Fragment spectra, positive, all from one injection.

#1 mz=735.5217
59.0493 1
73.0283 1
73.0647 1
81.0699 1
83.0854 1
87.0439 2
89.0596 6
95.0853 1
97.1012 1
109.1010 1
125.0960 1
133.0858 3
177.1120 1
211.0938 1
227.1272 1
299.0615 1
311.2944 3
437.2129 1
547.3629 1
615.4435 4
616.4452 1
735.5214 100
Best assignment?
Ion formula probably C37H76NaO12+. A better scan would help confirm this. (p = 0.73). Retention 469 s.
Structure candidates for C37H76O12 [M+Na]+, most likely first: CCCCCCCCCCCCCCCOCCOCCOCCOCCOCCOCCOCCOCCOCCOCCOCCO 0.24; something else 0.76
Annotated peaks: 59.0493 C3H7O+; 73.0283 C3H5O2+; 73.0647 C4H9O+; 81.0699 C6H9+; 83.0854 C6H11+; 87.0439 C4H7O2+; 89.0596 C4H9O2+; 95.0853 C7H11+; 97.1012 C7H13+; 109.1010 C8H13+; 125.0960 C8H13O+; 133.0858 C6H13O3+; 177.1120 C8H17O4+; 227.1272 C12H19O4+; 311.2944 C20H39O2+; 615.4435 C32H64NaO9+; 735.5214 precursor

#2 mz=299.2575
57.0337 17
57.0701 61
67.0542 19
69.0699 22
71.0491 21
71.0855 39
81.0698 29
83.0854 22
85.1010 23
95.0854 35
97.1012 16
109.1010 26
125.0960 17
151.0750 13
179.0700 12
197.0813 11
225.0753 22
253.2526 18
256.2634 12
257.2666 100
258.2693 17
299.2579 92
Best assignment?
Ion formula C18H35O3+; adduct and structure open. (p = 1.00). Retention 469 s.
Structure candidates, most likely first: FA 18:1+1O, CCCCCCCCC1OC1CCCCCCCC(=O)O as [M+H]+ 0.11; 6,7-dihydroxyoctadecanoic acid, CCCCCCCCCCCC(O)C(O)CCCCC(=O)O as [M+H-H2O]+ 0.04; 2,12-dihydroxyoctadecanoic acid, CCCCCCC(O)CCCCCCCCCC(O)C(=O)O as [M+H-H2O]+ 0.04; something else 0.81
Annotated peaks: 57.0337 C3H5O+; 57.0701 C4H9+; 67.0542 C5H7+; 69.0699 C5H9+; 71.0491 C4H7O+; 71.0855 C5H11+; 81.0698 C6H9+; 83.0854 C6H11+; 85.1010 C6H13+; 95.0854 C7H11+; 97.1012 C7H13+; 109.1010 C8H13+; 125.0960 C8H13O+; 253.2526 C17H33O+ loss of CH2O2; 299.2579 precursor

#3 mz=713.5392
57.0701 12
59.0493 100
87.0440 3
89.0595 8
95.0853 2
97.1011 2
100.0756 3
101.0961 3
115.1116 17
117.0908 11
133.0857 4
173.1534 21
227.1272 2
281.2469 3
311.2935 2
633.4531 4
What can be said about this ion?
C37H77O12+; most likely C37H76O12 as [M+H]+. No structure assigned. Class: Organooxygen compounds. (p = 0.76). Retention 471 s.
Structure candidates for C37H76O12 [M+H]+, most likely first: CCCCOC(C)COC(C)COC(C)COC(C)COC(C)COC(C)COC(C)COC(C)COC(C)COC(C)COC(C)CO 0.24; CCCCOCC(C)OCC(C)OCC(C)OCC(C)OCC(C)OCC(C)OCC(C)OCC(C)OCC(C)OCC(C)OCC(C)O 0.19; something else 0.57
Annotated peaks: 57.0701 C4H9+; 59.0493 C3H7O+; 89.0595 C4H9O2+; 115.1116 C7H15O+; 117.0908 C6H13O2+; 173.1534 C10H21O2+

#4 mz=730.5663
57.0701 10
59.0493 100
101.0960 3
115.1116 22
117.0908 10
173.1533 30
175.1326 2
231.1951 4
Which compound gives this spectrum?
C37H80NO12+; most likely C37H76O12 as [M+NH4]+. No structure assigned. Class: Organooxygen compounds. (p = 0.79). Retention 471 s.
Structure candidates for C37H76O12 [M+NH4]+, most likely first: CCCCOCC(C)OCC(C)OCC(C)OCC(C)OCC(C)OCC(C)OCC(C)OCC(C)OCC(C)OCC(C)OCC(C)O 0.20; CCCCOC(C)COC(C)COC(C)COC(C)COC(C)COC(C)COC(C)COC(C)COC(C)COC(C)COC(C)CO 0.11; something else 0.69
Annotated peaks: 57.0701 C4H9+; 59.0493 C3H7O+; 115.1116 C7H15O+; 117.0908 C6H13O2+; 173.1533 C10H21O2+

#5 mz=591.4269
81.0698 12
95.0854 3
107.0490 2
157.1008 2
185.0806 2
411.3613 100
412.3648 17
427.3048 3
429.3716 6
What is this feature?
Tentatively CCC(CCC(C)C1CCC2C3C(=O)C=C4CC(OC5OC(CO)C(O)C(O)C5O)CCC4(C)C3CCC12C)C(C)C or a related isomer (C35H58O7, [M+H]+). Class: Steroids and steroid derivatives. (p = 0.67). Retention 475 s.
Structure candidates for C35H58O7 [M+H]+, most likely first: CCC(CCC(C)C1CCC2C3C(=O)C=C4CC(OC5OC(CO)C(O)C(O)C5O)CCC4(C)C3CCC12C)C(C)C 0.67; something else 0.33
Annotated peaks: 81.0698 C6H9+; 411.3613 C29H47O+; 429.3716 C29H49O2+

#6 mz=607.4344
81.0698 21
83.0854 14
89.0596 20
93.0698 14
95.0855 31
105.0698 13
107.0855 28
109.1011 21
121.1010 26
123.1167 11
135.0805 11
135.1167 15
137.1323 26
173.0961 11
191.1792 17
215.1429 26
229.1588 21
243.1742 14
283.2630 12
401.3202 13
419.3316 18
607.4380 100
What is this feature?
Ion formula probably C39H59O5+. This ion alone may not settle the call. (p = 0.82). Retention 478 s.
Annotated peaks: 81.0698 C6H9+; 83.0854 C6H11+; 93.0698 C7H9+; 95.0855 C7H11+; 105.0698 C8H9+; 107.0855 C8H11+; 109.1011 C8H13+; 121.1010 C9H13+; 123.1167 C9H15+; 135.0805 C9H11O+; 135.1167 C10H15+; 137.1323 C10H17+; 173.0961 C12H13O+; 191.1792 C14H23+; 215.1429 C15H19O+; 229.1588 C16H21O+; 243.1742 C17H23O+; 283.2630 C18H35O2+; 401.3202 C30H41+; 419.3316 C30H43O+; 607.4380 precursor

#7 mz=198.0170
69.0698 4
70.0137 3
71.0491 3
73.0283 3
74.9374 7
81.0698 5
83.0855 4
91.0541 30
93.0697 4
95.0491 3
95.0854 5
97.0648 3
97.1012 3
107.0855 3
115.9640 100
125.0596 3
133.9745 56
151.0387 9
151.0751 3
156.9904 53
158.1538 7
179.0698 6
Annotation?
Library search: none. No confident formula. Retention 468 s.

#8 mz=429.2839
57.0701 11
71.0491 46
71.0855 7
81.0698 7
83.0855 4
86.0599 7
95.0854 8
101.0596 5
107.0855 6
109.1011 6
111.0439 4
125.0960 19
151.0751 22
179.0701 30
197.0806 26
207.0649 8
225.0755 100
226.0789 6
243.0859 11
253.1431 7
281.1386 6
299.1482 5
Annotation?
C23H41O7+; most likely C23H40O7 as [M+H]+. No structure assigned. (p = 0.87). Retention 469 s.
Annotated peaks: 57.0701 C4H9+; 71.0491 C4H7O+; 71.0855 C5H11+; 81.0698 C6H9+; 83.0855 C6H11+; 95.0854 C7H11+; 101.0596 C5H9O2+; 107.0855 C8H11+; 109.1011 C8H13+; 111.0439 C6H7O2+; 125.0960 C8H13O+; 151.0751 C9H11O2+; 179.0701 C10H11O3+; 197.0806 C10H13O4+; 207.0649 C11H11O4+; 225.0755 C11H13O5+; 243.0859 C11H15O6+; 253.1431 C14H21O4+; 299.1482 C15H23O6+

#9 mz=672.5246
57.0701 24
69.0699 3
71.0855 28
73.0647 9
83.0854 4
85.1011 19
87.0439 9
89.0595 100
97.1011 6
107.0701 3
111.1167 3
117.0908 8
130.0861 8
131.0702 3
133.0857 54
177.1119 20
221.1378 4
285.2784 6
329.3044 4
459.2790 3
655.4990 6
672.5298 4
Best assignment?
Tentatively CCCCCCCCCCCCCCOCCOCCOCCOCCOCCOCCOCCOCCOCCOCCO or a related isomer (C34H70O11, [M+NH4]+). Class: Organooxygen compounds. (p = 0.59). Retention 477 s.
Structure candidates for C34H70O11 [M+NH4]+, most likely first: CCCCCCCCCCCCCCOCCOCCOCCOCCOCCOCCOCCOCCOCCOCCO 0.59; something else 0.41
Annotated peaks: 57.0701 C4H9+; 71.0855 C5H11+; 73.0647 C4H9O+; 83.0854 C6H11+; 85.1011 C6H13+; 87.0439 C4H7O2+; 89.0595 C4H9O2+; 97.1011 C7H13+; 117.0908 C6H13O2+; 133.0857 C6H13O3+; 177.1119 C8H17O4+; 285.2784 C18H37O2+; 329.3044 C20H41O3+; 655.4990 C34H71O11+ loss of NH3; 672.5298 precursor

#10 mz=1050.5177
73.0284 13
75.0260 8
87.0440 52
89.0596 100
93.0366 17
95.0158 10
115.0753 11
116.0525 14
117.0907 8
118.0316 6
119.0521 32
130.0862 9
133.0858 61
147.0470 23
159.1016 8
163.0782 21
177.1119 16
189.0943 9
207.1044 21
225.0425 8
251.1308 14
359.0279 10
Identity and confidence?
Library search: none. No confident formula. Small ions: 159.1016 C8H15O3+, 133.0858 C6H13O3+, 130.0862 C6H12NO2+, 117.0907 C6H13O2+, 115.0753 C6H11O2+, 89.0596 C4H9O2+, 87.0440 C4H7O2+, 73.0284 C3H5O2+. Often a marker: 133.0858 (polyethylene glycol unit), 89.0596 (polyethylene glycol unit); isomers are possible. Retention 484 s.

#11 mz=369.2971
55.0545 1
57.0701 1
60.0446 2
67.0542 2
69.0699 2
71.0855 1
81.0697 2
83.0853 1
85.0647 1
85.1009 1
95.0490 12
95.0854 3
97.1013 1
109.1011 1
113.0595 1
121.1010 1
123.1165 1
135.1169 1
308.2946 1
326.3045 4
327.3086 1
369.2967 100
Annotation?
Tentatively 2-[2-(2-tetradecoxyethoxy)ethoxy]ethanol, CCCCCCCCCCCCCCOCCOCCOCCO or a related isomer (C20H42O4, [M+Na]+). Class: Organooxygen compounds. This ion alone may not settle the call. (p = 0.53). Retention 485 s.
Annotated peaks: 55.0545 C4H7+; 57.0701 C4H9+; 67.0542 C5H7+; 69.0699 C5H9+; 71.0855 C5H11+; 81.0697 C6H9+; 83.0853 C6H11+; 85.0647 C5H9O+; 85.1009 C6H13+; 95.0490 C6H7O+; 95.0854 C7H11+; 97.1013 C7H13+; 109.1011 C8H13+; 113.0595 C6H9O2+; 121.1010 C9H13+; 123.1165 C9H15+; 135.1169 C10H15+; 369.2967 precursor

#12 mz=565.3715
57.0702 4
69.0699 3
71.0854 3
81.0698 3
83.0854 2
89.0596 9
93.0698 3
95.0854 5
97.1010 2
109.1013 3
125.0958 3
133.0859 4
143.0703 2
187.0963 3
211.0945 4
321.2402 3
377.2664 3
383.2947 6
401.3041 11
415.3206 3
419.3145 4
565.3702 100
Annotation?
C30H54NaO8+; most likely C30H54O8 as [M+Na]+. No structure assigned. This ion alone may not settle the call. (p = 0.75). Retention 468 s.
Annotated peaks: 57.0702 C4H9+; 69.0699 C5H9+; 71.0854 C5H11+; 81.0698 C6H9+; 83.0854 C6H11+; 93.0698 C7H9+; 95.0854 C7H11+; 97.1010 C7H13+; 109.1013 C8H13+; 125.0958 C8H13O+; 143.0703 C7H11O3+; 187.0963 C9H15O4+; 211.0945 C9H16NaO4+; 321.2402 C18H34NaO3+; 377.2664 C21H38NaO4+; 415.3206 C27H43O3+; 419.3145 C26H43O4+; 565.3702 precursor

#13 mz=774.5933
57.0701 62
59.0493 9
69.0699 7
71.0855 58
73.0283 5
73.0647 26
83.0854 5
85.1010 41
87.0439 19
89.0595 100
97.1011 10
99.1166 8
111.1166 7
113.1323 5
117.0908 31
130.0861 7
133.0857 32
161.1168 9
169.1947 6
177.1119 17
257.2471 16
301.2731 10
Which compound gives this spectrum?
C39H84NO13+; most likely C39H80O13 as [M+NH4]+. No structure assigned. (p = 0.78). Retention 475 s.
Structure candidates for C39H80O13 [M+NH4]+, most likely first: CCCCCCCCCCCCCCCOCCOCCOCCOCCOCCOCCOCCOCCOCCOCCOCCOCCO 0.08; CCCCCCCCCCCCCOCC(C)OCC(C)OCCOCCOCCOCCOCCOCCOCCOCCOCCOCCO (in silico) 0.03; CCCCCCCCCCCCOCC(C)OCC(C)OCC(C)OCCOCCOCCOCCOCCOCCOCCOCCOCCO (in silico) 0.03; something else 0.86
Annotated peaks: 57.0701 C4H9+; 59.0493 C3H7O+; 69.0699 C5H9+; 71.0855 C5H11+; 73.0283 C3H5O2+; 73.0647 C4H9O+; 83.0854 C6H11+; 85.1010 C6H13+; 87.0439 C4H7O2+; 89.0595 C4H9O2+; 97.1011 C7H13+; 99.1166 C7H15+; 111.1166 C8H15+; 113.1323 C8H17+; 117.0908 C6H13O2+; 133.0857 C6H13O3+; 161.1168 C8H17O3+; 169.1947 C12H25+; 177.1119 C8H17O4+; 257.2471 C16H33O2+; 301.2731 C18H37O3+

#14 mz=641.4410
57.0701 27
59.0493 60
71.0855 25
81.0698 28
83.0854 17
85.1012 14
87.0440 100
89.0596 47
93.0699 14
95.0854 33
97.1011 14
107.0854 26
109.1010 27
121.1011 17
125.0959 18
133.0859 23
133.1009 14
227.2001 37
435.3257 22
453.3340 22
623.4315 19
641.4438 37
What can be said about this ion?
Ion formula probably C39H61O7+. (p = 0.63). Retention 472 s.
Annotated peaks: 57.0701 C4H9+; 59.0493 C3H7O+; 71.0855 C5H11+; 81.0698 C6H9+; 83.0854 C6H11+; 85.1012 C6H13+; 87.0440 C4H7O2+; 93.0699 C7H9+; 95.0854 C7H11+; 97.1011 C7H13+; 107.0854 C8H11+; 109.1010 C8H13+; 121.1011 C9H13+; 125.0959 C8H13O+; 133.1009 C10H13+; 227.2001 C14H27O2+; 435.3257 C30H43O2+; 623.4315 C39H59O6+ loss of H2O; 641.4438 precursor

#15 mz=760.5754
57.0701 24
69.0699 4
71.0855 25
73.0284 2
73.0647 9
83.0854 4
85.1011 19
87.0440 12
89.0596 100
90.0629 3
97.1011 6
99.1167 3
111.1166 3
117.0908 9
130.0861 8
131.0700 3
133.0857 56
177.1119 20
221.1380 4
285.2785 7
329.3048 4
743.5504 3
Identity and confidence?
Tentatively CCCCCCCCCCCCCCOCCOCCOCCOCCOCCOCCOCCOCCOCCOCCOCCOCCO or a related isomer (C38H78O13, [M+NH4]+). Class: Organooxygen compounds. (p = 0.52). Retention 475 s.
Structure candidates for C38H78O13 [M+NH4]+, most likely first: CCCCCCCCCCCCCCOCCOCCOCCOCCOCCOCCOCCOCCOCCOCCOCCOCCO 0.52; something else 0.48
Annotated peaks: 57.0701 C4H9+; 71.0855 C5H11+; 73.0647 C4H9O+; 83.0854 C6H11+; 85.1011 C6H13+; 87.0440 C4H7O2+; 89.0596 C4H9O2+; 97.1011 C7H13+; 117.0908 C6H13O2+; 133.0857 C6H13O3+; 177.1119 C8H17O4+; 285.2785 C18H37O2+; 329.3048 C20H41O3+

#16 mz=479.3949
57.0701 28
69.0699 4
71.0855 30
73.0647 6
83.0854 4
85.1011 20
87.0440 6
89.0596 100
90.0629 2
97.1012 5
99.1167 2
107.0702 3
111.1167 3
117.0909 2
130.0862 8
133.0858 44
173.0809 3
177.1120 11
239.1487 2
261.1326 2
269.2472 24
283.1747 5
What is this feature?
Tentatively 3,6,9,12,15,18-Hexaoxadotriacontan-1-ol, CCCCCCCCCCCCCCOCCOCCOCCOCCOCCOCCO or a related isomer (C26H54O7, [M+H]+). Class: Organooxygen compounds. (p = 0.65). Retention 483 s.
Structure candidates for C26H54O7 [M+H]+, most likely first: 3,6,9,12,15,18-Hexaoxadotriacontan-1-ol, CCCCCCCCCCCCCCOCCOCCOCCOCCOCCOCCO 0.65; something else 0.35
Annotated peaks: 57.0701 C4H9+; 71.0855 C5H11+; 73.0647 C4H9O+; 83.0854 C6H11+; 85.1011 C6H13+; 87.0440 C4H7O2+; 97.1012 C7H13+; 283.1747 C12H27O7+

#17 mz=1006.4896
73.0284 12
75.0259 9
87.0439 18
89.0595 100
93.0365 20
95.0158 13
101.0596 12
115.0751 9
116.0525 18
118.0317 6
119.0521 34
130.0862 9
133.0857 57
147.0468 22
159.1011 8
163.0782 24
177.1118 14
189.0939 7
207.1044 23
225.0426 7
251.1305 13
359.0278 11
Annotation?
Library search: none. No confident formula. Small ions: 159.1011 C8H15O3+, 133.0857 C6H13O3+, 130.0862 C6H12NO2+, 115.0751 C6H11O2+, 101.0596 C5H9O2+, 89.0595 C4H9O2+, 87.0439 C4H7O2+, 73.0284 C3H5O2+. Often a marker: 133.0857 (polyethylene glycol unit), 89.0595 (polyethylene glycol unit); isomers are possible. Retention 485 s.

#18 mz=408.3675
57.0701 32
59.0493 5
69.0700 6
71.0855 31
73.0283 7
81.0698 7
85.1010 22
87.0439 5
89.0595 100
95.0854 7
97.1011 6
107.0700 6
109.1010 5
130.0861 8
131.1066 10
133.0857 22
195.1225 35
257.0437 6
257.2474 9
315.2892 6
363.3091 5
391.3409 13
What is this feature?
Tentatively 2-[2-[2-(2-tetradecoxyethoxy)ethoxy]ethoxy]ethanol, CCCCCCCCCCCCCCOCCOCCOCCOCCO or a related isomer (C22H46O5, [M+NH4]+). Class: Organooxygen compounds. (p = 0.66). Retention 481 s.
Structure candidates for C22H46O5 [M+NH4]+, most likely first: 2-[2-[2-(2-tetradecoxyethoxy)ethoxy]ethoxy]ethanol, CCCCCCCCCCCCCCOCCOCCOCCOCCO 0.66; something else 0.34
Annotated peaks: 57.0701 C4H9+; 59.0493 C3H7O+; 69.0700 C5H9+; 71.0855 C5H11+; 73.0283 C3H5O2+; 81.0698 C6H9+; 85.1010 C6H13+; 87.0439 C4H7O2+; 95.0854 C7H11+; 97.1011 C7H13+; 107.0700 C4H11O3+; 109.1010 C8H13+; 131.1066 C7H15O2+; 195.1225 C8H19O5+; 315.2892 C19H39O3+ loss of C3H11NO2; 363.3091 C20H43O5+ loss of C2H7N; 391.3409 C22H47O5+ loss of NH3

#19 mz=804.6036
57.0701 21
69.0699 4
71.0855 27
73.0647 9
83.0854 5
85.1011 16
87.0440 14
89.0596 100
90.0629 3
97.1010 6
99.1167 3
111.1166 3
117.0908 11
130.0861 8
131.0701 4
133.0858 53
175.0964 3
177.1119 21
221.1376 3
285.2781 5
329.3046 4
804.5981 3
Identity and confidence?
Tentatively CCCCCCCCCCCCCCOCCOCCOCCOCCOCCOCCOCCOCCOCCOCCOCCOCCOCCO or a related isomer (C40H82O14, [M+NH4]+). Class: Organooxygen compounds. (p = 0.51). Retention 474 s.
Structure candidates for C40H82O14 [M+NH4]+, most likely first: CCCCCCCCCCCCCCOCCOCCOCCOCCOCCOCCOCCOCCOCCOCCOCCOCCOCCO 0.51; something else 0.49
Annotated peaks: 57.0701 C4H9+; 71.0855 C5H11+; 73.0647 C4H9O+; 83.0854 C6H11+; 85.1011 C6H13+; 87.0440 C4H7O2+; 89.0596 C4H9O2+; 97.1010 C7H13+; 117.0908 C6H13O2+; 133.0858 C6H13O3+; 177.1119 C8H17O4+; 285.2781 C18H37O2+; 804.5981 precursor

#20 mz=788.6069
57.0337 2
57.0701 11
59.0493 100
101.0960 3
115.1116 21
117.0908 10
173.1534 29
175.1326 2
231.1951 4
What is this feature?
C40H86NO13+; most likely C40H82O13 as [M+NH4]+. No structure assigned. Class: Organooxygen compounds. (p = 0.88). Retention 486 s.
Structure candidates for C40H82O13 [M+NH4]+, most likely first: CCCCOCC(C)OCC(C)OCC(C)OCC(C)OCC(C)OCC(C)OCC(C)OCC(C)OCC(C)OCC(C)OCC(C)OCC(C)O 0.40; CCCCOC(C)COC(C)COC(C)COC(C)COC(C)COC(C)COC(C)COC(C)COC(C)COC(C)COC(C)COC(C)CO 0.26; something else 0.34
Annotated peaks: 57.0701 C4H9+; 59.0493 C3H7O+; 115.1116 C7H15O+; 117.0908 C6H13O2+; 173.1534 C10H21O2+

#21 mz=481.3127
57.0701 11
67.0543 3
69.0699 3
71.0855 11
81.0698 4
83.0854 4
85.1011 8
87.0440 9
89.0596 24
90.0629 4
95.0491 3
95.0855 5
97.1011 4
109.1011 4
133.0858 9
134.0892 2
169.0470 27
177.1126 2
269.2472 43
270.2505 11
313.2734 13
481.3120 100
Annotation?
Ion formula probably C25H46NaO7+. Retention 483 s.
Annotated peaks: 57.0701 C4H9+; 67.0543 C5H7+; 69.0699 C5H9+; 71.0855 C5H11+; 81.0698 C6H9+; 83.0854 C6H11+; 85.1011 C6H13+; 87.0440 C4H7O2+; 95.0491 C6H7O+; 95.0855 C7H11+; 97.1011 C7H13+; 109.1011 C8H13+; 169.0470 C6H10NaO4+; 269.2472 C17H33O2+; 313.2734 C19H37O3+; 481.3120 precursor

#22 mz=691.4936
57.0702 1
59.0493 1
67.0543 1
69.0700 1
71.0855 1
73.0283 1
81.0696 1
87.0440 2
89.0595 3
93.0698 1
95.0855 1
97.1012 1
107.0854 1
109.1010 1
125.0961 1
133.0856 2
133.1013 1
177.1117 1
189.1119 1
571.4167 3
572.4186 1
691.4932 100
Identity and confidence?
Ion formula C43H68N2O3P+; adduct and structure open. A better scan would help confirm this. Retention 481 s.

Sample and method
Source given for the study: built environment
Acquired on: Q Exactive
Sample metadata: material: plastic surface swab; surface location: elevator_floorButton; setting: research building; extract: 50% ethanol; method: C18 positive ESI Q Exactive Plus
Study: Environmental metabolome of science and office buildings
Keywords: built environment
Repository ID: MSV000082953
